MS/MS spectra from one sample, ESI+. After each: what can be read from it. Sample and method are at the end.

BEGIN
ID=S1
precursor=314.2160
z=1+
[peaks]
1. mz=87.044; intensity=65; ion=C4H7O2+
2. mz=89.059; intensity=787; ion=C4H9O2+
3. mz=103.039; intensity=341; ion=C4H7O3+
4. mz=107.070; intensity=91; ion=C4H11O3+
5. mz=131.070; intensity=115; ion=C6H11O3+
6. mz=133.086; intensity=999; ion=C6H13O3+
7. mz=147.065; intensity=55; ion=C6H11O4+
8. mz=151.096; intensity=51; ion=C6H15O4+
9. mz=163.096; intensity=59; ion=C7H15O4+
10. mz=175.096; intensity=81
11. mz=177.112; intensity=371
12. mz=195.122; intensity=84; ion=C8H19O5+
13. mz=239.148; intensity=102; ion=C10H23O6+ loss of C3H9NO
14. mz=251.148; intensity=45; ion=C11H23O6+ loss of C2H9NO
15. mz=253.111; intensity=146
16. mz=269.158; intensity=54; ion=C11H25O7+ loss of C2H7N
17. mz=281.106; intensity=254
18. mz=283.174; intensity=708; ion=C12H27O7+ loss of CH5N
19. mz=297.155; intensity=93
END
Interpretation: C13H32NO7+; most likely C13H28O7 as [M+NH4]+. No structure assigned. RT = 3.3 min.
Structure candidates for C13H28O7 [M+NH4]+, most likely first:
- hexaethylene glycol monomethyl ether, COCCOCCOCCOCCOCCOCCO: 0.46
- something else: 0.54

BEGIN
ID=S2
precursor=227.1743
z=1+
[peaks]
1. mz=100.112; intensity=691; ion=C6H14N+
2. mz=209.164; intensity=445; ion=C12H21N2O+ loss of H2O
3. mz=227.175; intensity=999; ion=C12H23N2O2+ precursor
END
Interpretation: Tentatively 1,8-diazacyclotetradecane-2,7-dione, O=C1CCCCC(=O)NCCCCCCN1 (C12H22N2O2, [M+H]+). RT = 2.8 min.
Structure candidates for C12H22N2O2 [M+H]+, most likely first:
- 1,8-diazacyclotetradecane-2,7-dione, O=C1CCCCC(=O)NCCCCCCN1: 0.65
- something else: 0.35

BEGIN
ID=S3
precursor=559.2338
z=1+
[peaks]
1. mz=122.071; intensity=188; ion=C6H8N3+
2. mz=149.073; intensity=112; ion=C5H13N2OS+
3. mz=167.092; intensity=72; ion=C7H11N4O+
4. mz=263.088; intensity=104
5. mz=270.138; intensity=198; ion=C11H20N5OS+
6. mz=281.106; intensity=44
7. mz=358.136; intensity=69; ion=C14H24N5O2S2+
8. mz=400.200; intensity=64; ion=C17H30N5O4S+
9. mz=411.162; intensity=83; ion=C17H27N6O2S2+
10. mz=412.146; intensity=238; ion=C17H26N5O3S2+
11. mz=429.173; intensity=999; ion=C17H29N6O3S2+
12. mz=541.225; intensity=108; ion=C23H37N6O5S2+ loss of H2O
13. mz=559.235; intensity=419; ion=C23H39N6O6S2+ precursor
END
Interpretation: C23H39N6O6S2+; most likely C23H38N6O6S2 as [M+H]+. No structure assigned. RT = 3.2 min.
Structure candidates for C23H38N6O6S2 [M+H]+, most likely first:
- CC(=C(CCO)SSCCNC(=O)CCNC(=O)C(O)C(C)(C)CO)N(C=O)Cc1cnc(C)nc1N (in silico): 0.10
- something else: 0.90

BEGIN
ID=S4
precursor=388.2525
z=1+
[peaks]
1. mz=87.044; intensity=999; ion=C4H7O2+
2. mz=89.059; intensity=820; ion=C4H9O2+
3. mz=95.049; intensity=50; ion=C6H7O+
4. mz=107.070; intensity=65; ion=C4H11O3+
5. mz=113.059; intensity=123; ion=C6H9O2+
6. mz=115.055; intensity=58
7. mz=117.090; intensity=41; ion=C6H13O2+
8. mz=122.071; intensity=73
9. mz=131.070; intensity=574; ion=C6H11O3+
10. mz=133.086; intensity=865; ion=C6H13O3+
11. mz=151.095; intensity=42; ion=C6H15O4+
12. mz=157.086; intensity=52; ion=C8H13O3+
13. mz=159.082; intensity=176
14. mz=175.096; intensity=149; ion=C8H15O4+
15. mz=177.112; intensity=252; ion=C8H17O4+
16. mz=201.112; intensity=50; ion=C10H17O4+
17. mz=203.107; intensity=83
18. mz=219.122; intensity=166
19. mz=342.139; intensity=49
20. mz=370.136; intensity=66
21. mz=370.177; intensity=125
22. mz=371.160; intensity=49
23. mz=371.226; intensity=86; ion=C16H35O9+ loss of NH3
24. mz=388.256; intensity=418; ion=C16H38NO9+ precursor
END
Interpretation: [M+NH4]+ of C16H34O9; a weak lead is COC(COCCOCCOCCOCCOCCOCCO)OC or something close to it. Likely class: Organooxygen compounds. RT = 3.5 min.
Structure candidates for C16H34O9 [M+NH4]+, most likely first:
- Octaethylene glycol, OCCOCCOCCOCCOCCOCCOCCOCCO: 0.30
- COC(COCCOCCOCCOCCOCCOCCO)OC: 0.15
- something else: 0.55

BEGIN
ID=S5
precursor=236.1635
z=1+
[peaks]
1. mz=114.091; intensity=46; ion=C6H12NO+
2. mz=190.122; intensity=7; ion=C12H16NO+ loss of C2H6O
3. mz=204.101; intensity=23
4. mz=209.165; intensity=7
5. mz=218.117; intensity=25
6. mz=218.154; intensity=73; ion=C14H20NO+ loss of H2O
7. mz=227.175; intensity=6
8. mz=236.164; intensity=999; ion=C14H22NO2+ precursor
END
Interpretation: C14H22NO2+; most likely C14H21NO2 as [M+H]+. No structure assigned. RT = 3.7 min.
Structure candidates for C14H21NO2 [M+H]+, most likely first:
- N,O-Didesmethyltramadol, CNCC1CCCCC1(O)c1cccc(O)c1: 0.10
- 6-(2-phenylethylamino)hexanoic acid, O=C(O)CCCCCNCCc1ccccc1: 0.07
- something else: 0.83

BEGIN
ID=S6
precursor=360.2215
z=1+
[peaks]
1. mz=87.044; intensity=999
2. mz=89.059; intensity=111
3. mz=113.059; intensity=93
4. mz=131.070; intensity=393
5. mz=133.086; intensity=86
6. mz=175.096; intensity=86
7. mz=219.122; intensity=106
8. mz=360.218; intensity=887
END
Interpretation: Small ions: 133.086 C6H13O3+, 131.070 C6H11O3+, 113.059 C6H9O2+, 89.059 C4H9O2+, 87.044 C4H7O2+. RT = 3.5 min

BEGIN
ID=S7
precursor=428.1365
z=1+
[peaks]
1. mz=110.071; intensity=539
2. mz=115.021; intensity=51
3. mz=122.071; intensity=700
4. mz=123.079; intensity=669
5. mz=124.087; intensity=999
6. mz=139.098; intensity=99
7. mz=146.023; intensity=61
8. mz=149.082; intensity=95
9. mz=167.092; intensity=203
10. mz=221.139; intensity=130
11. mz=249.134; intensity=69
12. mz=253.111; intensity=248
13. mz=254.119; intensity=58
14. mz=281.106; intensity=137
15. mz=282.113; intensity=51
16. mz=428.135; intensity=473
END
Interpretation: Formula candidates: C20H22N5O4S+ (score 0.66, explains 95%). The first would be C20H21N5O4S as [M+H]+. If C20H22N5O4S+: assigned ions: 281.106 C12H17N4O2S+, 253.111 C11H17N4OS+, 249.134 C12H17N4O2+, 167.092 C7H11N4O+, 149.082 C7H9N4+, 139.098 C6H11N4+, 124.087 C6H10N3+, 122.071 C6H8N3+, 115.021 C5H7OS+, 110.071 C5H8N3+. RT = 3.9 min

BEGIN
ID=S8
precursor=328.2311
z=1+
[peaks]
1. mz=89.059; intensity=765; ion=C4H9O2+
2. mz=107.070; intensity=80; ion=C4H11O3+
3. mz=133.086; intensity=999; ion=C6H13O3+
4. mz=134.089; intensity=49
5. mz=151.096; intensity=56; ion=C6H15O4+
6. mz=177.112; intensity=294; ion=C8H17O4+
7. mz=195.123; intensity=78; ion=C8H19O5+
8. mz=239.148; intensity=104; ion=C10H23O6+ loss of C4H11NO
9. mz=283.174; intensity=819; ion=C12H27O7+ loss of C2H7N
END
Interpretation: Tentatively CCOCCOCCOCCOCCOCCOCCO (C14H30O7, [M+NH4]+). Likely class: Organooxygen compounds. RT = 3.0 min.
Structure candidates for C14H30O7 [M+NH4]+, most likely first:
- CCOCCOCCOCCOCCOCCOCCO: 0.62
- something else: 0.38

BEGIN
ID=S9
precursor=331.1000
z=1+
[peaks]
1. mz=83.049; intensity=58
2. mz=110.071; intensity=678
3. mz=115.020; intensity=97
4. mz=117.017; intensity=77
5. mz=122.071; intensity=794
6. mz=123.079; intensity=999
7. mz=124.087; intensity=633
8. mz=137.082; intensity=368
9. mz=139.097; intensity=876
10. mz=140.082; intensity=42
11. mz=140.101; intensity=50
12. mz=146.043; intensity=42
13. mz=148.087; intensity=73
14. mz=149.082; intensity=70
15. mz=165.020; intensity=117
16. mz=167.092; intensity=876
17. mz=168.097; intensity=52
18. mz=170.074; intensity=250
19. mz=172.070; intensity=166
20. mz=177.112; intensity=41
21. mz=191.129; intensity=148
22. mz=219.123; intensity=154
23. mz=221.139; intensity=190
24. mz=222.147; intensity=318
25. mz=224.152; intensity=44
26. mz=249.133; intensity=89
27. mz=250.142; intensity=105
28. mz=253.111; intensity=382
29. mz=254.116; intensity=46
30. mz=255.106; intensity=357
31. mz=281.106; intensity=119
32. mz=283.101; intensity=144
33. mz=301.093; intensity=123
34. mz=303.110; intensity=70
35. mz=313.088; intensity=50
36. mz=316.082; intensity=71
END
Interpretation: Small ions: 167.092 C7H11N4O+, 149.082 C7H9N4+, 148.087 C8H10N3+, 139.097 C6H11N4+, 137.082 C6H9N4+, 124.087 C6H10N3+, 122.071 C6H8N3+, 110.071 C5H8N3+, 83.049 C5H7O+. Often a marker: 110.071 (histidine immonium); isomers are possible. Formula candidates: C8H20N4O8P+ (score 0.17, explains 57%). RT = 2.6 min

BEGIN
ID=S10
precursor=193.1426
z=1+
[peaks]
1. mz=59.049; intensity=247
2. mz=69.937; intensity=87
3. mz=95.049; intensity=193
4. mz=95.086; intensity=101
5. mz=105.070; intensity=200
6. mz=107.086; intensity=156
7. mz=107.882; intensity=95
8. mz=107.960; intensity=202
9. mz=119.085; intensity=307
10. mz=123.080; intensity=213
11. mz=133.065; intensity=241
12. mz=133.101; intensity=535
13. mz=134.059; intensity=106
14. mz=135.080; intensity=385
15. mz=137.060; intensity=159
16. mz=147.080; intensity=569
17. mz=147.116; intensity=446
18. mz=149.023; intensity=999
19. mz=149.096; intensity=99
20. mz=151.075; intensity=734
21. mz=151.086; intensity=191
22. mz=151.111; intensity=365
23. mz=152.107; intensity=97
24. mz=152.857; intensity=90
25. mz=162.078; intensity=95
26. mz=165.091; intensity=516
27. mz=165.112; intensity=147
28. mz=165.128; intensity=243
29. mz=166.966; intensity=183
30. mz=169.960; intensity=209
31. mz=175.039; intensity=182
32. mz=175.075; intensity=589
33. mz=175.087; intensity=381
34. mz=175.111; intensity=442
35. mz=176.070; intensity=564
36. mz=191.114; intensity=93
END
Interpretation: Best ion formula, uncertain: C9H21O4+. This spectrum alone may not be enough to confirm it. RT = 3.8 min

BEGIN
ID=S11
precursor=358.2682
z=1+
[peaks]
1. mz=87.044; intensity=13; ion=C4H7O2+ (*CCCC(=O)O)
2. mz=89.059; intensity=18
3. mz=103.039; intensity=18; ion=C4H7O3+
4. mz=114.091; intensity=30; ion=C6H12NO+ (*C(=O)CCCCCN)
5. mz=132.102; intensity=12; ion=C6H14NO2+ (*NCCCCCC(=O)O)
6. mz=133.086; intensity=27
7. mz=209.164; intensity=18; ion=C12H21N2O+
8. mz=227.175; intensity=41; ion=C12H23N2O2+ (*C(=O)CCCCCNC(=O)CCCCCN)
9. mz=228.159; intensity=77; ion=C12H22NO3+ (*CCCCCC(=O)NCCCCCC(=O)O)
10. mz=245.185; intensity=198; ion=C12H25N2O3+ (*NCCCCCC(=O)NCCCCCC(=O)O)
11. mz=322.248; intensity=31; ion=C18H32N3O2+ loss of 2 H2O
12. mz=340.258; intensity=63; ion=C18H34N3O3+ loss of H2O
13. mz=341.243; intensity=140; ion=C18H33N2O4+ loss of NH3
14. mz=358.269; intensity=999; ion=C18H36N3O4+ precursor
END
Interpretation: [M+H]+ of C18H35N3O4, probably 6-[6-(6-aminohexanoylamino)hexanoylamino]hexanoic acid, NCCCCCC(=O)NCCCCCC(=O)NCCCCCC(=O)O. RT = 3.2 min.
Structure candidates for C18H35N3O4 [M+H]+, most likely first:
- 6-[6-(6-aminohexanoylamino)hexanoylamino]hexanoic acid, NCCCCCC(=O)NCCCCCC(=O)NCCCCCC(=O)O: 0.77
- something else: 0.23

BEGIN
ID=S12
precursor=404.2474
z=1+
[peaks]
1. mz=87.044; intensity=999; ion=C4H7O2+
2. mz=89.059; intensity=161; ion=C4H9O2+
3. mz=110.071; intensity=199
4. mz=111.075; intensity=77
5. mz=113.060; intensity=146; ion=C6H9O2+
6. mz=123.079; intensity=197
7. mz=124.087; intensity=320
8. mz=125.090; intensity=153
9. mz=131.070; intensity=258; ion=C6H11O3+
10. mz=133.086; intensity=150; ion=C6H13O3+
11. mz=157.086; intensity=58; ion=C8H13O3+
12. mz=175.096; intensity=116; ion=C8H15O4+
13. mz=177.113; intensity=50; ion=C8H17O4+
14. mz=386.169; intensity=59
15. mz=404.249; intensity=465; ion=C16H38NO10+ precursor
END
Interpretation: Best ion formula, uncertain: C16H38NO10+. This ion alone may not settle the call. RT = 3.8 min

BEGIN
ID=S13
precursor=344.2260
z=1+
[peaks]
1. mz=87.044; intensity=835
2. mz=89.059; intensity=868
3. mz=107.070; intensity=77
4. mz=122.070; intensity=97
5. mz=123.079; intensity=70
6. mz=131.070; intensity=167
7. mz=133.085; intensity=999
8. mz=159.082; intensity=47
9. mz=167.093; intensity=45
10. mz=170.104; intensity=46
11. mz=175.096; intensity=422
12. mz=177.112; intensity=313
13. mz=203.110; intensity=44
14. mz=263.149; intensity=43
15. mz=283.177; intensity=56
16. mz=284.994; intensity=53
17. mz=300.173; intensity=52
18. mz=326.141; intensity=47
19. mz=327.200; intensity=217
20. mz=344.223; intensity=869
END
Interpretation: Mass differences fit NH3 to 327.200. Small ions: 133.085 C6H13O3+, 131.070 C6H11O3+, 107.070 C4H11O3+, 89.059 C4H9O2+, 87.044 C4H7O2+. Often a marker: 133.085 (polyethylene glycol unit), 89.059 (polyethylene glycol unit); isomers are possible. RT = 2.7 min

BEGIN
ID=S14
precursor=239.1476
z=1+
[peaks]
1. mz=89.059; intensity=999; ion=C4H9O2+ (*CCOCCO)
2. mz=107.070; intensity=102; ion=C4H11O3+ (*OCCOCCO)
3. mz=133.085; intensity=651; ion=C6H13O3+ (*CCOCCOCCO)
4. mz=151.096; intensity=79; ion=C6H15O4+ (*OCCOCCOCCO)
5. mz=177.112; intensity=78; ion=C8H17O4+ (*CCOCCOCCOCCO)
6. mz=195.122; intensity=49; ion=C8H19O5+ loss of C2H4O
END
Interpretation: [M+H]+ of C10H22O6, probably pentaethylene glycol, OCCOCCOCCOCCOCCO. Likely class: Organooxygen compounds. RT = 2.6 min.
Structure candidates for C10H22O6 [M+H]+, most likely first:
- pentaethylene glycol, OCCOCCOCCOCCOCCO: 0.76
- something else: 0.24

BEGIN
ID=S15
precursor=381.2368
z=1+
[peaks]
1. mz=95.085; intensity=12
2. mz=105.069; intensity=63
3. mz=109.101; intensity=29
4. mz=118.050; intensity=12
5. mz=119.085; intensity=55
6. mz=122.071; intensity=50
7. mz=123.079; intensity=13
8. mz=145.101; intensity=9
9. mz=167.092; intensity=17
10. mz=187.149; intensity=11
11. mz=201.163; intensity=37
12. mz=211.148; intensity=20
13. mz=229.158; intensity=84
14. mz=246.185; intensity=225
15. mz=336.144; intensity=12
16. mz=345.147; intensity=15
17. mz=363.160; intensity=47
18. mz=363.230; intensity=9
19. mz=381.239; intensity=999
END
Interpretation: Formula candidates: C20H33N2O5+ (score 0.92, explains 57%). The first would be C20H32N2O5 as [M+H]+. If C20H33N2O5+: fragment formulas: 246.185 C16H24NO+, 229.158 C16H21O+, 201.163 C15H21+, 145.101 C11H13+, 123.079 C8H11O+, 119.085 C9H11+, 118.050 C4H8NO3+, 109.101 C8H13+, 105.069 C8H9+, 95.085 C7H11+. RT = 3.7 min

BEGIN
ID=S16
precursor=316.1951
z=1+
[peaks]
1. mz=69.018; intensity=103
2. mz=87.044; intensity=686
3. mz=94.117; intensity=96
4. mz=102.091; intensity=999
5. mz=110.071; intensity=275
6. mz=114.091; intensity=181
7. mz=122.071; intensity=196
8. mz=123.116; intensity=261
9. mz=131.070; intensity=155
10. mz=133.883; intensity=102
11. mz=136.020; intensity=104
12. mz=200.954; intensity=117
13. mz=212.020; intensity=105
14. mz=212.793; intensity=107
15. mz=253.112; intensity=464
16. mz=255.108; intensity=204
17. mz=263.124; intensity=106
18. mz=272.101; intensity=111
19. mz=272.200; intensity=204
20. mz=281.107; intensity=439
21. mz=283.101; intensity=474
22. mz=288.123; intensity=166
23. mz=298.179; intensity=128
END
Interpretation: Small ions: 131.070 C6H11O3+, 123.116 C9H15+, 114.091 C6H12NO+, 110.071 C5H8N3+, 102.091 C5H12NO+, 87.044 C4H7O2+. Often a marker: 110.071 (histidine immonium); isomers are possible. RT = 2.8 min

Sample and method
Source given for the study: environmental samples
MS platform: LTQ Orbitrap Elite
Preparation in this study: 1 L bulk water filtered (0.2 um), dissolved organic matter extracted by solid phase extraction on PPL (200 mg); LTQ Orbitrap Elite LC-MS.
Run details: extract: solid phase extraction, PPL 200 mg; material: bulk seawater dissolved organic matter
Data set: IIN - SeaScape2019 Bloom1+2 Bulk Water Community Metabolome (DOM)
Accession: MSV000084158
